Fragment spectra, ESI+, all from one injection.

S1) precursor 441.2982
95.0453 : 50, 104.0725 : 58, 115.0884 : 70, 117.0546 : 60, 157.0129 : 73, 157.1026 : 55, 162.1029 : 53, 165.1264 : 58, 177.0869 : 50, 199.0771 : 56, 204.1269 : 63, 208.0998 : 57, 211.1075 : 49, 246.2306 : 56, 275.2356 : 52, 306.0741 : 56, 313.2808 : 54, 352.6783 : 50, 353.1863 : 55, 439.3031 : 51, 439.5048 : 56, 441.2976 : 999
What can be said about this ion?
Best ion formula, uncertain: C26H42NaO4+. This ion alone may not settle the call. RT 9.1 min.

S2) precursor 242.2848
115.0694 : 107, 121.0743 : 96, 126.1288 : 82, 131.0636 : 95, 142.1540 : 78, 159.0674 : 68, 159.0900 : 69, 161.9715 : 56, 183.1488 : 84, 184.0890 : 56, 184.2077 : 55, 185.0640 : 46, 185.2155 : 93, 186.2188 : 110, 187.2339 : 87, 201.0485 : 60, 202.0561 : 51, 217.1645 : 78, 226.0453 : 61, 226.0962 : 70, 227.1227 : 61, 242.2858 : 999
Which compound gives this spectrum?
Best ion formula, uncertain: C16H36N+. RT 9.4 min.

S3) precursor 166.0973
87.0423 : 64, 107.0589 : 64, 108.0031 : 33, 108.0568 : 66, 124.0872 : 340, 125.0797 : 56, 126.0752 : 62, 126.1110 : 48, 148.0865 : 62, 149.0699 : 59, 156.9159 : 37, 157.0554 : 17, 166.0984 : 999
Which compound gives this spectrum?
Best ion formula, uncertain: C8H12N3O+. (p = 0.68). RT 9.3 min.
Peak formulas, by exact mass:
  124.0872 = C6H10N3+ (C2H2O lost)
  148.0865 = C8H10N3+ (H2O lost)
  149.0699 = C8H9N2O+ (NH3 lost)
  166.0984 = C8H12N3O+ precursor
Possible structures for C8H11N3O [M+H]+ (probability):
  0.10 N-(2,4-diaminophenyl)acetamide, CC(=O)Nc1ccc(N)cc1N
  0.04 CC(=O)Nc1c(N)cccc1N (in silico)
  0.86 something else

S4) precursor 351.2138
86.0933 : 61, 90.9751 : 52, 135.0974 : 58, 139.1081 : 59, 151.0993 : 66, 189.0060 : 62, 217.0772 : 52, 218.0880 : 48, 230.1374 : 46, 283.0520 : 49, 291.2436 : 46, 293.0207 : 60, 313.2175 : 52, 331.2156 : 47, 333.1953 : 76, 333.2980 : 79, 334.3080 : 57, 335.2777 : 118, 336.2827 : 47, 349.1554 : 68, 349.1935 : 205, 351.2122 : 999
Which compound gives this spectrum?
Best ion formula, uncertain: C18H32NaO5+. This spectrum alone may not be enough to confirm it. RT 9.8 min.

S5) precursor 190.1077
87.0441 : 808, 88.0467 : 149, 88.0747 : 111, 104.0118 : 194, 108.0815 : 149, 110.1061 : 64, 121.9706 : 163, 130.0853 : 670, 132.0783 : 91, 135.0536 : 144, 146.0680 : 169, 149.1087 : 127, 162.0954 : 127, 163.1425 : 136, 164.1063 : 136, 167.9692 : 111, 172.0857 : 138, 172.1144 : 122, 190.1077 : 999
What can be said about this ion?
Best ion formula, uncertain: C8H16NO4+. (p = 0.68). RT 9.2 min.
Peak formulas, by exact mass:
  87.0441 = C4H7O2+
  88.0747 = C4H10NO+
  108.0815 = C7H10N+ (CH6O4 lost)
  130.0853 = C6H12NO2+ (C2H4O2 lost)
  190.1077 = C8H16NO4+ precursor

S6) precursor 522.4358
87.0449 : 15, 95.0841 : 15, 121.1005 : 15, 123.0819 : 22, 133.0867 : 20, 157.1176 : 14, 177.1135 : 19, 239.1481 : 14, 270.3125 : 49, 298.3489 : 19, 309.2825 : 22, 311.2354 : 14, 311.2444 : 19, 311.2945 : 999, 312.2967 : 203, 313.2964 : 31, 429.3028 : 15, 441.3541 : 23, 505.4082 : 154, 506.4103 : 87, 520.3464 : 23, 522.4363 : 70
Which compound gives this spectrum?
Ion formula C28H60NO7+; adduct and structure open. Much of the strong signal is not assigned to this ion. RT 8.6 min.

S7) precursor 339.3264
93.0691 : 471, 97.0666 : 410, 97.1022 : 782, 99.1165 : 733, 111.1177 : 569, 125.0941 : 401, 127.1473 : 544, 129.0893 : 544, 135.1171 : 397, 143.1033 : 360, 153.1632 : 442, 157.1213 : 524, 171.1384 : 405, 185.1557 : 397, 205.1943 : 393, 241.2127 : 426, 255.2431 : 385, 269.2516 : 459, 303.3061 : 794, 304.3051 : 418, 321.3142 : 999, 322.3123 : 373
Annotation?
Ion C22H43O2+, likely [M+H]+ of C22H42O2; structure open. RT 8.0 min.

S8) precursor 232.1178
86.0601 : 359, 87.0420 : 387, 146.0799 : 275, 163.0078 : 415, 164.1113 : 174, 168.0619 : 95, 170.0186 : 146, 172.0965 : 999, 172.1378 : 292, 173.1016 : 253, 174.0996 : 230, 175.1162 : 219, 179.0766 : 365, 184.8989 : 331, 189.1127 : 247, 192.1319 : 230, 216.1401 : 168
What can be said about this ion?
Best ion formula, uncertain: C10H18NO5+. RT 9.6 min.

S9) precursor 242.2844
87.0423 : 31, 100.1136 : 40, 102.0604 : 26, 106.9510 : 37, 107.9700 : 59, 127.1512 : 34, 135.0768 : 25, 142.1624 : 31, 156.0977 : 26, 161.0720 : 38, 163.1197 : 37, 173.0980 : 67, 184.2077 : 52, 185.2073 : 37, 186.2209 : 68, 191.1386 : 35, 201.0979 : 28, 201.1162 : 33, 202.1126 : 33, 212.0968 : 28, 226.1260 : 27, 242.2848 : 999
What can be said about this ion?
Best ion formula, uncertain: C16H36N+. RT 9.9 min.

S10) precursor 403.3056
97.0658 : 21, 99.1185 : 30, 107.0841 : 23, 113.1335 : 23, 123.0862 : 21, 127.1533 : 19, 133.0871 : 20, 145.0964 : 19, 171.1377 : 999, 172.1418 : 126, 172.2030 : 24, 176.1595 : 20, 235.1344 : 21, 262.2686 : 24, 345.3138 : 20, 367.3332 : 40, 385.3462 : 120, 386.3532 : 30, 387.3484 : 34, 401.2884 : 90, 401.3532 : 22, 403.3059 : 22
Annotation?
[M+H]+ of C22H42O6; a weak lead is Triethylene glycol bis(2-ethylhexanoate), CCCCC(CC)C(=O)OCCOCCOCCOC(=O)C(CC)CCCC or something close to it. (p = 0.61). RT 7.7 min.
Peak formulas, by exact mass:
  171.1377 = C10H19O2+
  403.3059 = C22H43O6+ precursor
Possible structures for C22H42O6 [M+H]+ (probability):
  0.47 Triethylene glycol bis(2-ethylhexanoate), CCCCC(CC)C(=O)OCCOCCOCCOC(=O)C(CC)CCCC
  0.05 CCCCC(CC)C(=O)OC(C)OCCOC(C)OC(=O)C(CC)CCCC
  0.03 CCCC(CCC)C(=O)OCCOCCOCCOC(=O)C(CCC)CCC (in silico)
  0.45 something else

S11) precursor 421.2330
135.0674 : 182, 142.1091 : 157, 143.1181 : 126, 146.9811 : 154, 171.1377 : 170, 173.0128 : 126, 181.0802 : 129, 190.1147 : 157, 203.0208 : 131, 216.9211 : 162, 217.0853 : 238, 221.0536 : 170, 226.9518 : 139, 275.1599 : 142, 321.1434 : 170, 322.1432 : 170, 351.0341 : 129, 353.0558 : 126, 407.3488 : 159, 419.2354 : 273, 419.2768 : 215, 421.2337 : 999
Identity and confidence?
Best ion formula, uncertain: C18H39NaO7P+. Much of the strong signal is not assigned to this ion. RT 9.9 min.

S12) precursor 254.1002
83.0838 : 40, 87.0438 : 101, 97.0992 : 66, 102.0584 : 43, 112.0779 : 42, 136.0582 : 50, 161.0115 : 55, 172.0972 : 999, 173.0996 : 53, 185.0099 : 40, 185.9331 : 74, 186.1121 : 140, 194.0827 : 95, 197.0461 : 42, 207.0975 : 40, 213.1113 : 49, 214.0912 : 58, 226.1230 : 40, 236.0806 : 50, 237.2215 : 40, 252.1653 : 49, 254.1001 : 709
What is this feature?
Ion C10H17NNaO5+, likely [M+Na]+ of C10H17NO5; structure open. Class: Carboxylic acids and derivatives. (p = 0.84). RT 8.7 min.
Peak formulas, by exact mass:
  87.0438 = C4H7O2+
  172.0972 = C8H14NO3+ (C2H3NaO2 lost)
  186.1121 = C9H16NO3+ (CHNaO2 lost)
  254.1001 = C10H17NNaO5+ precursor
Possible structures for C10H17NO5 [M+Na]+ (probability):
  0.42 2-[acetyl(2-acetyloxyethyl)amino]ethyl acetate, CC(=O)OCCN(CCOC(C)=O)C(C)=O
  0.04 (2-acetamido-3-acetyloxybutyl) acetate, CC(=O)NC(COC(C)=O)C(C)OC(C)=O
  0.03 CC(=O)OCC(COC(C)=O)N(C)C(C)=O (in silico)
  0.51 something else

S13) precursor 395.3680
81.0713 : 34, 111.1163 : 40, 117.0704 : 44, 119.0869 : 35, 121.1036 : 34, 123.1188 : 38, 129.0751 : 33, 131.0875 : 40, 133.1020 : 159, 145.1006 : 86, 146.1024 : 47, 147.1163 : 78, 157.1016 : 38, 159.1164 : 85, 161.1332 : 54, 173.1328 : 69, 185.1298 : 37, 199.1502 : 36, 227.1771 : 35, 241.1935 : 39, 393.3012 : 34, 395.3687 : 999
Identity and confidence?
Best ion formula, uncertain: C29H47+. (p = 0.88). RT 8.8 min.
Peak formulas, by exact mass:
  111.1163 = C8H15+
  117.0704 = C9H9+
  133.1020 = C10H13+
  145.1006 = C11H13+
  147.1163 = C11H15+
  157.1016 = C12H13+
  159.1164 = C12H15+
  161.1332 = C12H17+
  173.1328 = C13H17+
  241.1935 = C18H25+
  395.3687 = C29H47+ precursor
Possible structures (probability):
  0.19 Ikshusterol, CCC(CCC(C)C1CCC2C3C(O)C=C4CC(O)CCC4(C)C3CCC12C)C(C)C as [M+H-2H2O]+
  0.04 Stigmast-4-ene-3,6-diol, CCC(CCC(C)C1CCC2C3CC(O)C4=CC(O)CCC4(C)C3CCC12C)C(C)C as [M+H-2H2O]+
  0.04 CCC(CCC(C)C1CCC2C3C=CC4=CC=CCC4(C)C3CCC12C)C(C)C as [M+H]+
  0.73 something else

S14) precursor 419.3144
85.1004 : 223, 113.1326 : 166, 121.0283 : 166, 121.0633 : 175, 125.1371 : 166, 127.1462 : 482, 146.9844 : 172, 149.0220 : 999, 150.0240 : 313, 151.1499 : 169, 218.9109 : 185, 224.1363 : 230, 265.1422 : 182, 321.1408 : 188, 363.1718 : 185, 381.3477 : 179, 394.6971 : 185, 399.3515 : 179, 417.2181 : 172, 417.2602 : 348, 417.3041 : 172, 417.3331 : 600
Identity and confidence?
Best ion formula, uncertain: C26H43O4+. Much of the strong signal is not assigned to this ion. RT 9.1 min.

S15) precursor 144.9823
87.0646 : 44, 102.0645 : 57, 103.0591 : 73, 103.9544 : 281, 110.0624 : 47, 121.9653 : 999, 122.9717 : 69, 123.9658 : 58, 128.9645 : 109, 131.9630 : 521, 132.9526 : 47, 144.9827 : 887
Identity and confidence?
Likely chromium adduct ion: CrC2H7NO3+. A better scan would help confirm this. (p = 0.84). RT 9.7 min.

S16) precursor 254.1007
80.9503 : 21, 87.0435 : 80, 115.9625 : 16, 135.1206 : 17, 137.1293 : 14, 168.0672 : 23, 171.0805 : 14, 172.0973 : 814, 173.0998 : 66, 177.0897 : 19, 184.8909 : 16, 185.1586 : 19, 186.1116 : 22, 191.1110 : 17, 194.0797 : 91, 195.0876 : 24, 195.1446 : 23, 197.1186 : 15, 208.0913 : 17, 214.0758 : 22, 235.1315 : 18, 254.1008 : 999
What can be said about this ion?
Ion C10H17NNaO5+, likely [M+Na]+ of C10H17NO5; structure open. Class: Carboxylic acids and derivatives. (p = 0.87). RT 9.2 min.
Peak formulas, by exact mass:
  87.0435 = C4H7O2+
  172.0973 = C8H14NO3+ (C2H3NaO2 lost)
  194.0797 = C8H13NNaO3+ (C2H4O2 lost)
  254.1008 = C10H17NNaO5+ precursor
Possible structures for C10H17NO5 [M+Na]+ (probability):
  0.42 2-[acetyl(2-acetyloxyethyl)amino]ethyl acetate, CC(=O)OCCN(CCOC(C)=O)C(C)=O
  0.04 (2-acetamido-3-acetyloxybutyl) acetate, CC(=O)NC(COC(C)=O)C(C)OC(C)=O
  0.03 CC(=O)OCC(COC(C)=O)N(C)C(C)=O (in silico)
  0.51 something else

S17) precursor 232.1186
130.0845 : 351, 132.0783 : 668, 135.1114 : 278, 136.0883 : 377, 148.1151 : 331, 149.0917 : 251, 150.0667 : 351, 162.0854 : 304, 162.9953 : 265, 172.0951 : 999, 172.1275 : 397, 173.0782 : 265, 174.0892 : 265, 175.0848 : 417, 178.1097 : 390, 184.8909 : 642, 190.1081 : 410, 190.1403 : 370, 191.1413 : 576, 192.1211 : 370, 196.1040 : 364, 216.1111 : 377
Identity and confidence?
Best ion formula, uncertain: C10H18NO5+. This ion alone may not settle the call. RT 9.9 min.

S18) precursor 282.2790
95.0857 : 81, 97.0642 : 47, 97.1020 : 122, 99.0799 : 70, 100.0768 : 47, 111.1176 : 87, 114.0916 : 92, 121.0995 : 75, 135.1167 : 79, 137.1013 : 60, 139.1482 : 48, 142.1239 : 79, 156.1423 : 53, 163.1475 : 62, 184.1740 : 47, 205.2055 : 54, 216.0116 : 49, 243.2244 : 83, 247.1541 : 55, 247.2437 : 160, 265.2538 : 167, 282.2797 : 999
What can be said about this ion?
Tentatively the lipid FA 18:1 amide (C18H35NO, [M+H]+). RT 7.5 min.

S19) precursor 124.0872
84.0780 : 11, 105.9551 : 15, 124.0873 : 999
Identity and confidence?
Best ion formula, uncertain: C6H10N3+. A better scan would help confirm this. RT 9.7 min.

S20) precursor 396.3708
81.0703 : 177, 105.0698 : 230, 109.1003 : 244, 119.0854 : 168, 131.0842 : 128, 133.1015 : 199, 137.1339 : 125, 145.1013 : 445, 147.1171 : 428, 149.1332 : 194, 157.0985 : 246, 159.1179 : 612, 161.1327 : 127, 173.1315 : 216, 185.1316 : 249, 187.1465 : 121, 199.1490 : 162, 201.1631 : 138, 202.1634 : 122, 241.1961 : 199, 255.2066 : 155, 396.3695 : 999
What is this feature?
Best ion formula, uncertain: C29H47+. What was isolated is the M+1 isotope of that ion. (p = 0.81). RT 8.8 min.

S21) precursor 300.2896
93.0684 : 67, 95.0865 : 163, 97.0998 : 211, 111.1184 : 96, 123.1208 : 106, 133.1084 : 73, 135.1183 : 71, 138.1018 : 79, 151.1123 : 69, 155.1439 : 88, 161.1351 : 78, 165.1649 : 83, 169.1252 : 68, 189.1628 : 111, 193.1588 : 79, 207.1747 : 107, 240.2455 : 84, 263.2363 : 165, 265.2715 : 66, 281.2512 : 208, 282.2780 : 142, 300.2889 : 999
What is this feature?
Ion formula C18H38NO2+; adduct and structure open. RT 7.1 min.

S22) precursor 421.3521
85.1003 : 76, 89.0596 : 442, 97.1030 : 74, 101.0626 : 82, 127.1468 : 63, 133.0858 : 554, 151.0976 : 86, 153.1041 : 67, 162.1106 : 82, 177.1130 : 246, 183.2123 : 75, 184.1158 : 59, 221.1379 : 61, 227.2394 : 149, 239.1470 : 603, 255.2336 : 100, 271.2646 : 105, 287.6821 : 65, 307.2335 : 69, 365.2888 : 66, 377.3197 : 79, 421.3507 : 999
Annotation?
Ion C23H49O6+, likely [M+H]+ of C23H48O6; structure open. (p = 0.76). RT 7.4 min.
Peak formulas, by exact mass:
  85.1003 = C6H13+
  127.1468 = C9H19+
  151.0976 = C6H15O4+
  239.1470 = C10H23O6+
  271.2646 = C17H35O2+
  365.2888 = C19H41O6+ (C4H8 lost)
  421.3507 = C23H49O6+ precursor
Possible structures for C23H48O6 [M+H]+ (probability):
  0.37 2-[2-[2-[2-(2-tridecoxyethoxy)ethoxy]ethoxy]ethoxy]ethanol, CCCCCCCCCCCCCOCCOCCOCCOCCOCCO
  0.08 CCCCCCCC(CCCCC)OCCOCCOCCOCCOCCO
  0.07 CCCCCCCOCCOCCOCCOCCOCCOCCCCCC
  0.05 CCCCCCCCOCCOCCOCCOCCOCCOCCCCC
  0.04 CCCCCCCCC(CCCC)OCCOCCOCCOCCOCCO
  0.39 something else

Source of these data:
Source given for the study: environmental samples
MS platform: maXis
Sample metadata: setting: houses along an urbanization gradient, Amazon; material: house surface swab
Title: Amazon urbanization - housing analysis
Keywords: urbanization, housing, Amazon, environment
